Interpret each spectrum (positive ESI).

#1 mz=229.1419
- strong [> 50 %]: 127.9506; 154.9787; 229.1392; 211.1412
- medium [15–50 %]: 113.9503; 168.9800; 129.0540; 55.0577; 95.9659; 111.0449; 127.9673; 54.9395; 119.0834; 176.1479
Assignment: Unassigned. Retention time: 3.5 min.

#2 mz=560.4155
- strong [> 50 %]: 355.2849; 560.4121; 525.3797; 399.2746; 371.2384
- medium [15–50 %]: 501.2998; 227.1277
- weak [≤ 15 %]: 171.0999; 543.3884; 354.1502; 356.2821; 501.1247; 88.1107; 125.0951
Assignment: Tentative composition C30H58NO8+. Retention time: 2.8 min.
Assigned peaks: 560.4121 = C30H58NO8+ (precursor); 543.3884 = C30H55O8+ (NH3 lost); 525.3797 = C30H53O7+ (H2O + NH3 lost); 399.2746 = C22H39O6+ (C8H19NO2 lost); 355.2849 = C21H39O4+; 227.1277 = C12H19O4+

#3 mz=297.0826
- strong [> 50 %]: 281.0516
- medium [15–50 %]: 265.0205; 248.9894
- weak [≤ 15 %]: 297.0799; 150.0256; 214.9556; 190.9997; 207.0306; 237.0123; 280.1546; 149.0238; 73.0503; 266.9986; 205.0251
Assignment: Reads as siloxane background ion. Retention time: 3.4 min.

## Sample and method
Study design: Human vitreous was collected during surgery from patients with different eye diseases and profiled for amino acids and lipids. The design compares diagnosis groups: epiretinal membrane, proliferative diabetic retinopathy and retinal detachment. No treatments were applied.
Sample: run type: standard; material: lipid standards; method: positive mode
Study: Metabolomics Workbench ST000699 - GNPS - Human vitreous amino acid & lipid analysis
